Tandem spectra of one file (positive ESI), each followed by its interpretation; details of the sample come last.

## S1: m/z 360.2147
84.0446	19	C4H6NO+
84.0810	5	C5H10N+
86.0966	100	C5H12N+
102.0550	15	C4H8NO2+
110.0714	11	C5H8N3+
118.0864	40	C5H12NO2+
129.0659	16	C5H9N2O2+
129.1022	6	C6H13N2O+
132.1021	54	C6H14NO2+
138.0913	7	C8H12NO+
143.1178	5	C7H15N2O+
156.1019	7	C8H14NO2+
182.1295	5	C9H16N3O+
183.1130	64	C9H15N2O2+
185.1653	13	C10H21N2O+
197.1287	37	C10H17N2O2+
201.1236	53	C9H17N2O3+
211.1079	12	C10H15N2O3+
215.1395	52	C10H19N2O3+
225.1236	6	C11H17N2O3+
229.1189	9	C10H17N2O4+
243.1341	9	C11H19N2O4+
Best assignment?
[M+H]+ of C16H29N3O6; a weak lead is Glu-Leu-Val, CC(C)CC(NC(=O)C(N)CCC(=O)O)C(=O)NC(C(=O)O)C(C)C or something close to it. (p = 0.51). Retention 110 s.

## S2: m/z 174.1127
86.0965	100	C5H12N+
128.1069	51	C7H14NO+
132.1019	19	C6H14NO2+
Annotation?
[M+H]+ of C8H15NO3; a weak lead is N-acetyl-l-leucine, CC(=O)NC(CC(C)C)C(=O)O or something close to it. Class: Carboxylic acids and derivatives. (p = 0.63). Retention 115 s.
Chance of each structure for C8H15NO3 [M+H]+: N-acetyl-l-leucine, CC(=O)NC(CC(C)C)C(=O)O: 63%; N-Acetyl-allo-isoleucine, CCC(C)C(NC(C)=O)C(=O)O: 6%; N-acetyl-d-norleucine, CCCCC(NC(C)=O)C(=O)O: 6%; none of these: 25%

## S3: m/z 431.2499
86.0966	100	C5H12N+
102.0550	3
129.1025	3
143.1183	11	C7H15N2O+
144.0657	5	C6H10NO3+
157.1337	13	C8H17N2O+
162.0766	16	C6H12NO4+
171.1128	14	C8H15N2O2+
185.1290	8	C9H17N2O2+
185.1649	4
187.1082	3
189.1234	8	C8H17N2O3+
197.1286	5	C10H17N2O2+
199.1804	11	C11H23N2O+
201.1237	4	C9H17N2O3+
205.0821	4
213.1603	4
215.1393	15	C10H19N2O3+
227.1758	4	C12H23N2O2+
243.1345	8	C11H19N2O4+
247.1312	13
261.1451	15	C11H21N2O5+
Best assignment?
Likely formula C19H34N4O7 ([M+H]+, ion C19H35N4O7+). Class: Polypeptides. This scan alone may not settle the call. (p = 0.87). Retention 117 s.

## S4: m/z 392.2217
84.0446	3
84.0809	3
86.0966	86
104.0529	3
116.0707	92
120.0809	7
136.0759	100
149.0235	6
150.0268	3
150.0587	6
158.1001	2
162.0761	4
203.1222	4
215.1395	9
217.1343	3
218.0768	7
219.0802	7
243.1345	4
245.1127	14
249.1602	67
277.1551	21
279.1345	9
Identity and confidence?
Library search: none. Candidate ion formulas, none certain: C17H34N3O5S+ 0.36. Fragments with one fitting formula: 136.0759 C8H10NO+, 120.0809 C8H10N+, 116.0707 C5H10NO2+, 86.0966 C5H12N+. Retention 117 s.

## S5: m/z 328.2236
86.0966	26	C5H12N+
98.0601	3
116.0707	22	C5H10NO2+
126.0553	2
169.1337	15	C9H17N2O+
183.1494	11	C10H19N2O+
185.1650	12	C10H21N2O+
197.1286	13	C10H17N2O2+
211.1444	11	C11H19N2O2+
213.1599	4
215.1394	100	C10H19N2O3+
229.1550	94	C11H21N2O3+
328.2234	26	C16H30N3O4+ precursor
Best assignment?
[M+H]+ of C16H29N3O4; a weak lead is Ile-Pro-Val, CCC(C)C(N)C(=O)N1CCCC1C(=O)NC(C(=O)O)C(C)C or something close to it. (p = 0.51). Retention 118 s.
Chance of each structure for C16H29N3O4 [M+H]+: CCC(C)C(NC(=O)C1CCCN1C(=O)C(N)C(C)C)C(=O)O: 24%; Diprotin B, CC(C)CC(NC(=O)C1CCCN1C(=O)C(N)C(C)C)C(=O)O: 17%; Ile-Pro-Val, CCC(C)C(N)C(=O)N1CCCC1C(=O)NC(C(=O)O)C(C)C: 7%; none of these: 52%

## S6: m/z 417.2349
84.0446	11	C4H6NO+
86.0967	100	C5H12N+
102.0553	11	C4H8NO2+
127.0870	10	C6H11N2O+
129.1022	18	C6H13N2O+
132.1020	31	C6H14NO2+
153.1025	10	C8H13N2O+
157.0975	20	C7H13N2O2+
157.1338	15	C8H17N2O+
171.1131	67	C8H15N2O2+
173.1285	31	C8H17N2O2+
185.0925	34	C8H13N2O3+
187.0715	17	C7H11N2O4+
199.1080	63	C9H15N2O3+
201.1237	52	C9H17N2O3+
215.1038	15	C9H15N2O4+
215.1393	36	C10H19N2O3+
219.1344	52	C9H19N2O4+
229.1185	13	C10H17N2O4+
286.1400	21	C12H20N3O5+
316.1872	45	C14H26N3O5+
417.2372	68	C18H33N4O7+ precursor
What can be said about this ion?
Likely formula C18H32N4O7 ([M+H]+, ion C18H33N4O7+). This scan alone may not settle the call. (p = 0.91). Retention 118 s.
Chance of each structure for C18H32N4O7 [M+H]+: CC(C)CC(NC(=O)C(CO)NC(=O)C1CCCN1C(=O)C(N)C(C)O)C(=O)O (in silico): 6%; CCC(C)C(NC(=O)C(CO)NC(=O)C1CCCN1C(=O)C(N)C(C)O)C(=O)O (in silico): 6%; none of these: 88%

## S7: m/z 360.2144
84.0446	12	C4H6NO+
86.0966	96	C5H12N+
102.0551	31	C4H8NO2+
116.0707	5	C5H10NO2+
118.0863	6	C5H12NO2+
129.0659	4	C5H9N2O2+
129.1023	3
132.1020	16	C6H14NO2+
156.1020	4
169.1335	5	C9H17N2O+
183.1130	23	C9H15N2O2+
183.1485	3
197.1287	34	C10H17N2O2+
201.1236	100	C9H17N2O3+
211.1439	4
215.1394	39	C10H19N2O3+
217.1379	3
225.1236	3
229.1187	95	C10H17N2O4+
243.1342	69	C11H19N2O4+
247.1105	37
261.1446	7	C11H21N2O5+
What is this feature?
[M+H]+ of C16H29N3O6; a weak lead is Leu-Glu-Val, CC(C)CC(N)C(=O)NC(CCC(=O)O)C(=O)NC(C(=O)O)C(C)C or something close to it. (p = 0.50). Retention 122 s.

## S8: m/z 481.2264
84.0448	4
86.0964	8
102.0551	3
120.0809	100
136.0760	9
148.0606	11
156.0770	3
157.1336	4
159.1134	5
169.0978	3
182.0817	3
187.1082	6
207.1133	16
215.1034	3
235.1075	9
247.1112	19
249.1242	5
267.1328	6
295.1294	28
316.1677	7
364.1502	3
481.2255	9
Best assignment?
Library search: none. Formula: undetermined. Fragments with one fitting formula: 136.0760 C8H10NO+, 120.0809 C8H10N+, 86.0964 C5H12N+. Retention 123 s.

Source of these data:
Species: Bacillus subtilis
Instrument: Q Exactive
Data set: Bacillus-Fungus interaction IV
Tags: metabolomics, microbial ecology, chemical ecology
